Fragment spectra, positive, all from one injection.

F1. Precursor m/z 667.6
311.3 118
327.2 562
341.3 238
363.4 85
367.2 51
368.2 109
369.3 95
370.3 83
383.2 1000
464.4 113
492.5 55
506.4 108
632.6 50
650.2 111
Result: Tentative composition C41H80NO5+. The selected precursor is its M+1 isotope peak. Retention 1081 s.

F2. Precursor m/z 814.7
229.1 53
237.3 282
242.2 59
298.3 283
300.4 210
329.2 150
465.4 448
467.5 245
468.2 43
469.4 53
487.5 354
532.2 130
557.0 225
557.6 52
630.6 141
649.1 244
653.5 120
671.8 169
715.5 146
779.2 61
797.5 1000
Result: Tentative composition C51H92NO6+. This scan alone may not settle the call. Retention 1216 s.

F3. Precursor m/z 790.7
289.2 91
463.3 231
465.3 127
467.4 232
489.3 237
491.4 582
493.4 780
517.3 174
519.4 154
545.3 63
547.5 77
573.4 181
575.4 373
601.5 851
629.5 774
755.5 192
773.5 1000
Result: Tentative composition C49H92NO6+. Retention 1318 s.

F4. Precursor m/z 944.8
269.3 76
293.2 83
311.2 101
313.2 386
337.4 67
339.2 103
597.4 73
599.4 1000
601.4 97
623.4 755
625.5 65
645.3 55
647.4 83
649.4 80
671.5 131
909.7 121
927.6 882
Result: Tentative composition C61H102NO6+. Retention 1359 s.

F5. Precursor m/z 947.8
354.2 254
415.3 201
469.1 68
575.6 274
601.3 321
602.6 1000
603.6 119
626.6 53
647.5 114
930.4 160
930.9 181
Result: Tentative composition C61H104NO6+. The selected precursor is its M+1 isotope peak. (p = 0.56). Retention 1406 s.

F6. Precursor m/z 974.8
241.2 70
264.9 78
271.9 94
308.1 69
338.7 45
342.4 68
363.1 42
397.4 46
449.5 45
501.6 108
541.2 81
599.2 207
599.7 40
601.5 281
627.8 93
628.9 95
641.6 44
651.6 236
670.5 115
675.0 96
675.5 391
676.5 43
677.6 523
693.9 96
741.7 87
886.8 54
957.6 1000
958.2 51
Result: Tentative composition C63H108NO6+. (p = 0.81). Retention 1411 s.

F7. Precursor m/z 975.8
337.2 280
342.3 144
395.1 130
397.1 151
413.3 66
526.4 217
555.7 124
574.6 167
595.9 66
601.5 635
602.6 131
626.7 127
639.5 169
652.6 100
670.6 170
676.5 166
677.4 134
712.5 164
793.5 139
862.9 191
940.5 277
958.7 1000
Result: Tentative composition C63H108NO6+. The selected precursor is its M+1 isotope peak. Retention 1415 s.

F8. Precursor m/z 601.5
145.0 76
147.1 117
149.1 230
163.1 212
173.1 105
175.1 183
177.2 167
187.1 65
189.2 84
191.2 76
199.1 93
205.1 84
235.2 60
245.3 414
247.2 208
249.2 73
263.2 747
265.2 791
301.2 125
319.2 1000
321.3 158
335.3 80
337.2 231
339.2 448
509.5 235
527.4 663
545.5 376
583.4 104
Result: Tentative composition C39H69O4+. Retention 1498 s.

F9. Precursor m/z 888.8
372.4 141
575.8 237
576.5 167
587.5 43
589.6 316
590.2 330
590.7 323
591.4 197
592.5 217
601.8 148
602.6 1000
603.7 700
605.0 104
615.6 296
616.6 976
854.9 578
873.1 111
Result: Tentative composition C56H106NO6+. (p = 0.74). Retention 1524 s.

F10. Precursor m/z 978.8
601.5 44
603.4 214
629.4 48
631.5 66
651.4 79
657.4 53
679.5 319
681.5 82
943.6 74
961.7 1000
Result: Tentative composition C63H112NO6+. This scan alone may not settle the call. Retention 1530 s.

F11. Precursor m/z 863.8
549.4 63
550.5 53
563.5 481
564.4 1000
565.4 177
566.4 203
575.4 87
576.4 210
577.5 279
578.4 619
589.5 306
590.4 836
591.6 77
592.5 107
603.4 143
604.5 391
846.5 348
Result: Tentative composition C54H104NO6+. The selected precursor is its M+1 isotope peak. Retention 1531 s.

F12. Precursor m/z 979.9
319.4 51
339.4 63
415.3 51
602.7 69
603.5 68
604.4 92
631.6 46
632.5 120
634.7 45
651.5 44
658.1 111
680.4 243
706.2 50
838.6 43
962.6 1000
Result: Tentative composition C63H112NO6+. The selected precursor is its M+1 isotope peak. Retention 1540 s.

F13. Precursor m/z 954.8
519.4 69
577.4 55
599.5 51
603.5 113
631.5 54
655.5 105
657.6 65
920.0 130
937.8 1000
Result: Composition C59H113NNaO6+; not identified further. This ion alone may not settle the call. Retention 1568 s.

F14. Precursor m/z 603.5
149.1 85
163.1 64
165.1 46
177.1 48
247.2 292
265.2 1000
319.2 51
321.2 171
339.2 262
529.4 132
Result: Tentative composition C39H71O4+. Retention 1574 s.

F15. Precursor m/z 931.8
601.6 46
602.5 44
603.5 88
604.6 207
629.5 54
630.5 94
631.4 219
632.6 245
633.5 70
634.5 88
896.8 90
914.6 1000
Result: Tentative composition C59H112NO6+. The selected precursor is its M+1 isotope peak. Retention 1589 s.

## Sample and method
Organism: Mus musculus
Instrument: LTQ-FT Thermo Scientific
Material: hepatocyte lipid droplets
Method: phospholipid positive mode LC-MS, FT-ICR
Treatment: fed normal chow diet
Genotype: wild type
Study: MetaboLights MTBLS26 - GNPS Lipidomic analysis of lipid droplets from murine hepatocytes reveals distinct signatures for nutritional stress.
Keywords: murine
